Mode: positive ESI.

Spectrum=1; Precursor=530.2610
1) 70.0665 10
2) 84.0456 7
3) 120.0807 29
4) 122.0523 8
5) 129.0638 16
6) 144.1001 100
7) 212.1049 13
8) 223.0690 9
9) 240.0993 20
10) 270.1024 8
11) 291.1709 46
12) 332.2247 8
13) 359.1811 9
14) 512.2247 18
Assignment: By mass alone: 120.0807 C8H10N+, 84.0456 C4H6NO+, 70.0665 C4H8N+. Often a marker: 120.0807 (phenylalanine immonium); isomers are possible. No formula scored well. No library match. Retention 15.9 min.

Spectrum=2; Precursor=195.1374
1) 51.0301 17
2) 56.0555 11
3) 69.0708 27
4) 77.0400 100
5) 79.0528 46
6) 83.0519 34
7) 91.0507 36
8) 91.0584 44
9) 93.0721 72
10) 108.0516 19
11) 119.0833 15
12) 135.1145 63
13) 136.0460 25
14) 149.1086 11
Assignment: Best ion formula, uncertain: C12H19O2+. This spectrum alone may not be enough to confirm it. Much of the strong signal is not assigned to this ion. Retention 15.9 min.

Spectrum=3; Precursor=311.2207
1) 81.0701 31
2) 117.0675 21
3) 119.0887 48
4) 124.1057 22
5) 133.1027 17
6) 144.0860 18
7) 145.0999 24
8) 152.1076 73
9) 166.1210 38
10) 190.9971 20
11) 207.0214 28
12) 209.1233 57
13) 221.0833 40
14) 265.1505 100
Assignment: Best ion formula, uncertain: C18H31O4+. This scan alone may not settle the call. Much of the strong signal is not assigned to this ion. Retention 15.9 min.

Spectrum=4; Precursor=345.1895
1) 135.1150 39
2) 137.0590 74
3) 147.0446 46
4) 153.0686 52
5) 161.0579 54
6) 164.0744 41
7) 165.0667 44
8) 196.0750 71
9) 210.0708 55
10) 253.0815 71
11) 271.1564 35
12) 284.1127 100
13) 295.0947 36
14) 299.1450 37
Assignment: No formula scored well. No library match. Retention 15.9 min.

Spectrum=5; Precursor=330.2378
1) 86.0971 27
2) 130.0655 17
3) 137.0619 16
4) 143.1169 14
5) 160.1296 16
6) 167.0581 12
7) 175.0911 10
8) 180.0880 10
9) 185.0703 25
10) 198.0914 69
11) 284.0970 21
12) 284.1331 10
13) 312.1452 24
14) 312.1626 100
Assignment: By mass alone: 130.0655 C9H8N+, 86.0971 C5H12N+. Often a marker: 130.0655 (indole methylene), 86.0971 (leucine or isoleucine immonium); isomers are possible. No formula scored well. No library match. Retention 15.9 min.

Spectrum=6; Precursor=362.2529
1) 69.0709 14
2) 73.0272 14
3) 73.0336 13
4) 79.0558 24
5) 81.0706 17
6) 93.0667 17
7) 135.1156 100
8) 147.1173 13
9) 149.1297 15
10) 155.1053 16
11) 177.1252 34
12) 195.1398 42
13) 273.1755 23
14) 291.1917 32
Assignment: By mass alone: 147.1173 C11H15+, 81.0706 C6H9+, 69.0709 C5H9+. No formula scored well. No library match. Retention 15.9 min.

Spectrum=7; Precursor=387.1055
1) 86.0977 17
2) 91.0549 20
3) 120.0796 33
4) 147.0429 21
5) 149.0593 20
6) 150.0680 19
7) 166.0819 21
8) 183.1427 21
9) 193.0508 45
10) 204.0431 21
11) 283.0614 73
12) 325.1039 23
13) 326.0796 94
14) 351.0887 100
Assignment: By mass alone: 91.0549 C7H7+, 86.0977 C5H12N+. Often a marker: 91.0549 (benzyl or tropylium), 86.0977 (leucine or isoleucine immonium); isomers are possible. No formula scored well. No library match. Retention 15.9 min.

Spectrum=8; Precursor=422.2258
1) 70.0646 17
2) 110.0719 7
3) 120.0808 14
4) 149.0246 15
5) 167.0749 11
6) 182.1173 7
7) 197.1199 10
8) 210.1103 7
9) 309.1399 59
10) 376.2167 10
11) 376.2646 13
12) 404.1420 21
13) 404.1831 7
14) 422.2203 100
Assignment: By mass alone: 120.0808 C8H10N+, 70.0646 C4H8N+. Often a marker: 120.0808 (phenylalanine immonium), 70.0646 (proline immonium); isomers are possible. No formula scored well. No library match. Retention 15.9 min.

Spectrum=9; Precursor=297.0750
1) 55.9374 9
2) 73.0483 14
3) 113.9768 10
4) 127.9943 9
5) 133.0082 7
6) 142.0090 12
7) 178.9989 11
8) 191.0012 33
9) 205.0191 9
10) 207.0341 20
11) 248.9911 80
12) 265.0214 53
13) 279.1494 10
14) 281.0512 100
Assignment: Reads as siloxane background ion. Retention 15.9 min.

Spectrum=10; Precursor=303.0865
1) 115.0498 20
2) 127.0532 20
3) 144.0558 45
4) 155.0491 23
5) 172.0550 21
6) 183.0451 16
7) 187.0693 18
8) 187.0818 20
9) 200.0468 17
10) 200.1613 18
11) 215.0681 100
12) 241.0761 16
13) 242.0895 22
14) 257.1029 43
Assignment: By mass alone: 115.0498 C4H7N2O2+. No formula scored well. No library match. Retention 15.9 min.

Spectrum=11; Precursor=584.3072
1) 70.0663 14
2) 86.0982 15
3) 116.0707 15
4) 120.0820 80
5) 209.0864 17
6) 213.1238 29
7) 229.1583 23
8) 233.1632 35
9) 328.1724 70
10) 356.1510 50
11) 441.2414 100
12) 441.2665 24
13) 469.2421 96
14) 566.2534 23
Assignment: By mass alone: 120.0820 C8H10N+, 116.0707 C5H10NO2+, 70.0663 C4H8N+. Often a marker: 120.0820 (phenylalanine immonium); isomers are possible. No formula scored well. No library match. Retention 16.0 min.

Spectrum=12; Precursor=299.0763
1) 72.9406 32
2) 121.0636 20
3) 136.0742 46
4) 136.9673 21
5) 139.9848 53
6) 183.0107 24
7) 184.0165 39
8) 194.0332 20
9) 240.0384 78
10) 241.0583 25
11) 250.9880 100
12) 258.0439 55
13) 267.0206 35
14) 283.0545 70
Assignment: No formula scored well. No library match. Retention 16.0 min.

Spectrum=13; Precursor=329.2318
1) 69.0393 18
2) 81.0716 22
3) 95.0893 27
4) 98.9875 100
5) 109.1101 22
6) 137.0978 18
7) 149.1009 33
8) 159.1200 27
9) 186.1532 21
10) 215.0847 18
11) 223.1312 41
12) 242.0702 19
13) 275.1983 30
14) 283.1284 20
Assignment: No formula scored well. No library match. Retention 16.0 min.

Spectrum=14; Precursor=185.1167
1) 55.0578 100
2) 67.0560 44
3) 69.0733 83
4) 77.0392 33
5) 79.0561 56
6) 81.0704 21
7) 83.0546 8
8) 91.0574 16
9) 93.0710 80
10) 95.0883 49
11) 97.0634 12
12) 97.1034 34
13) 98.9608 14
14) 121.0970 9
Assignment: Best ion formula, uncertain: C10H17O3+. This spectrum alone may not be enough to confirm it. Much of the strong signal is not assigned to this ion. Retention 16.0 min.

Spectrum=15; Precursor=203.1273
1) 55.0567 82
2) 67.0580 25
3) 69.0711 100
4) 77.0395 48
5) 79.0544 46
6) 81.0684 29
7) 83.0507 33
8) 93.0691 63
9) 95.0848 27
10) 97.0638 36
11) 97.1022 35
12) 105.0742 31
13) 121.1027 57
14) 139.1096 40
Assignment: By mass alone: 97.1022 C7H13+, 69.0711 C5H9+. No formula scored well. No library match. Retention 16.0 min.

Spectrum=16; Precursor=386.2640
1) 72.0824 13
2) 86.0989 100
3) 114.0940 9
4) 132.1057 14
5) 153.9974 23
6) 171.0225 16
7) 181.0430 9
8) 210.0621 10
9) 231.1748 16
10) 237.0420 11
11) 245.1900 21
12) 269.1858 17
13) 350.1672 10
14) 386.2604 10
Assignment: Ion formula C19H36N3O5+; adduct and structure open. Retention 16.0 min.

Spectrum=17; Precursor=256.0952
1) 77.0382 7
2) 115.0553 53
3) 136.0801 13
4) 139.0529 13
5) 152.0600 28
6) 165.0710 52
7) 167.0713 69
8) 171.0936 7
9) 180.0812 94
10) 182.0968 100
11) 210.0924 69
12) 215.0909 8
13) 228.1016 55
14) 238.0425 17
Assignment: Tentatively O=Cc1ccc2n1C(Cc1ccccc1)C(=O)OC2 (C15H13NO3, [M+H]+). Retention 16.0 min.
Assigned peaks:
228.1016 C14H14NO2+ loss of CO
210.0924 C14H12NO+ loss of CH2O2
182.0968 C13H12N+ loss of C2H2O3
180.0812 C13H10N+ loss of C2H4O3
167.0713 C9H11O3+ loss of C6H3N
165.0710 C13H9+ loss of C2H5NO3
115.0553 C9H7+ loss of C6H7NO3
77.0382 C6H5+ loss of C9H9NO3
Possible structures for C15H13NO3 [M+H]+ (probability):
59% O=Cc1ccc2n1C(Cc1ccccc1)C(=O)OC2
4% O=C(O)Cc1cc2c([nH]1)C(=O)c1ccccc1CC2
37% something else

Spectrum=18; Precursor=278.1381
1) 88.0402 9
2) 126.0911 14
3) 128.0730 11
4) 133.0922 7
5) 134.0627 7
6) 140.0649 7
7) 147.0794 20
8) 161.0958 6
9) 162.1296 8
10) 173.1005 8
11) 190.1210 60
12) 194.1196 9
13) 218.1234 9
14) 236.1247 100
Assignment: Ion C15H20NO4+, likely [M+H]+ of C15H19NO4; structure open. Retention 16.0 min.

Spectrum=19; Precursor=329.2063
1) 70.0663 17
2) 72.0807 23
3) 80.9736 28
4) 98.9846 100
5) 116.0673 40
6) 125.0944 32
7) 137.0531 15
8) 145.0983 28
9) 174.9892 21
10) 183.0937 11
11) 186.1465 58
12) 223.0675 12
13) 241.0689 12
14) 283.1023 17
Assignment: Best ion formula, uncertain: C16H29N2O5+. This scan alone may not settle the call. Retention 16.0 min.

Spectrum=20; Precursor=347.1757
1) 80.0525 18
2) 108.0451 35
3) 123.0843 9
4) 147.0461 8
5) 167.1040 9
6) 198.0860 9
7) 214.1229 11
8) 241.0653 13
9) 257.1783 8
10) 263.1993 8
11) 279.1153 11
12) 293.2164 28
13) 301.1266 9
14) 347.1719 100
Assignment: Losses from the precursor: C5H8 to 279.1153. No formula scored well. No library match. Retention 16.0 min.

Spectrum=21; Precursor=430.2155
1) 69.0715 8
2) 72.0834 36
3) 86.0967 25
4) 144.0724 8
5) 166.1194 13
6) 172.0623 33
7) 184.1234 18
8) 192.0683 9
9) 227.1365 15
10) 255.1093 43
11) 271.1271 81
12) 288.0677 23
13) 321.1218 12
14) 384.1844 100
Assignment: Losses from the precursor: C8H13NO5 to 227.1365. By mass alone: 86.0967 C5H12N+. Often a marker: 86.0967 (leucine or isoleucine immonium); isomers are possible. No formula scored well. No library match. Retention 16.0 min.

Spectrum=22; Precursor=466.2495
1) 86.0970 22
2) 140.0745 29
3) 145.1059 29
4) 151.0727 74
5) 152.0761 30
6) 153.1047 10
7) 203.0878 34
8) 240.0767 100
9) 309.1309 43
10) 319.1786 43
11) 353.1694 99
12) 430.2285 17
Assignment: Losses from the precursor: 2 H2O to 430.2285. By mass alone: 86.0970 C5H12N+. Often a marker: 86.0970 (leucine or isoleucine immonium); isomers are possible. No formula scored well. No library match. Retention 16.0 min.

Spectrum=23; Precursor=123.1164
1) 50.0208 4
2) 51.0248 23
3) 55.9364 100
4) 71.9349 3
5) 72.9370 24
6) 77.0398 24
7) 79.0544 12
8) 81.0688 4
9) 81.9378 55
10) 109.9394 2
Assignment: Best ion formula, uncertain: C9H15+. May be an in-source fragment. Much of the strong signal is not assigned to this ion. Retention 16.0 min.

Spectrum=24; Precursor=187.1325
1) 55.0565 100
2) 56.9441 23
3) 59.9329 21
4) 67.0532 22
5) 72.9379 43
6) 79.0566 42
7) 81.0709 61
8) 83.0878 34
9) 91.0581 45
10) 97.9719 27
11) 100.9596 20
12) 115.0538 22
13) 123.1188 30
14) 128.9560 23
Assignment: Ion C10H19O3+, likely [M+H]+ of C10H18O3; structure open. Much of the strong signal is not assigned to this ion. Retention 16.0 min.

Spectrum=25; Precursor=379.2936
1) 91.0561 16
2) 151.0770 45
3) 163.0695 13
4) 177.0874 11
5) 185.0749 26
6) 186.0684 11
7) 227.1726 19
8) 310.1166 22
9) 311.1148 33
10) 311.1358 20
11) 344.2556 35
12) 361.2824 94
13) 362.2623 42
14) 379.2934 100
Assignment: Best ion formula, uncertain: C22H39N2O3+. This scan alone may not settle the call. Retention 16.0 min.

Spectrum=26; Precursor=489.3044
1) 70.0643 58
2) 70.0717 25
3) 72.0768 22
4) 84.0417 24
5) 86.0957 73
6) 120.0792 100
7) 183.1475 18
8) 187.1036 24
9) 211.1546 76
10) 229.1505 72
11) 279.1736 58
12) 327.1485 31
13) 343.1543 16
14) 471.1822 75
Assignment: Ion C26H41N4O5+, likely [M+H]+ of C26H40N4O5; structure open. Likely class: Polypeptides. This scan alone may not settle the call. Retention 16.0 min.
Assigned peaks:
343.1543 C20H23O5+ loss of C6H18N4
327.1485 C19H21NO4+•
211.1546 C10H19N4O+
86.0957 C5H12N+
70.0643 C4H8N+

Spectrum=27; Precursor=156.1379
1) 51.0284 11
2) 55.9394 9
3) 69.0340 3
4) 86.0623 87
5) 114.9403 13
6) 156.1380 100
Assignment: Ion formula C9H18NO+; adduct and structure open. Retention 16.0 min.

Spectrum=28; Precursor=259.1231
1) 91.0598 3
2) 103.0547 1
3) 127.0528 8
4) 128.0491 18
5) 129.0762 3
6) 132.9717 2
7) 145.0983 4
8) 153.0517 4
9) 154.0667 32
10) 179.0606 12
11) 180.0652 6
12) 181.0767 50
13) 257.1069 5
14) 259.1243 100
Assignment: Ion C18H15N2+, likely [M+H]+ of C18H14N2; structure open. This scan alone may not settle the call. Retention 16.0 min.
Assigned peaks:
259.1243 C18H15N2+ (precursor)
181.0767 C12H9N2+ loss of C6H6
179.0606 C12H7N2+ loss of C6H8
128.0491 C9H6N+ loss of C9H9N
Possible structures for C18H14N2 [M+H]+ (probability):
12% 1-benzyl-9H-pyrido[3,4-b]indole, c1ccc(Cc2nccc3c2[nH]c2ccccc23)cc1
4% Marinoquinoline C, c1ccc(Cc2nc3ccccc3c3cc[nH]c23)cc1
84% something else

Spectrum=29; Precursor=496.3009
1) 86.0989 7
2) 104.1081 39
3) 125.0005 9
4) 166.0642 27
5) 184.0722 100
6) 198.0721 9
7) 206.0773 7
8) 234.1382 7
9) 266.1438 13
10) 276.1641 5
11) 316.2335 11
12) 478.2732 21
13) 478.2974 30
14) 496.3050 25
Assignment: Probably PC 15:0, C23H46NO8P, as [M+H]+. Retention 16.0 min.
Assigned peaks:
496.3050 C23H47NO8P+ (precursor)
478.2974 C23H45NO7P+ loss of H2O
184.0722 C9H12O4+•
166.0642 C5H13NO3P+
125.0005 C2H6O4P+
104.1081 C5H14NO+

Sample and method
Source given for the study: vinegar
MS platform: Agilent 5977B,  TripleTOF5600
Run details: material: commercial vinegar
Dataset: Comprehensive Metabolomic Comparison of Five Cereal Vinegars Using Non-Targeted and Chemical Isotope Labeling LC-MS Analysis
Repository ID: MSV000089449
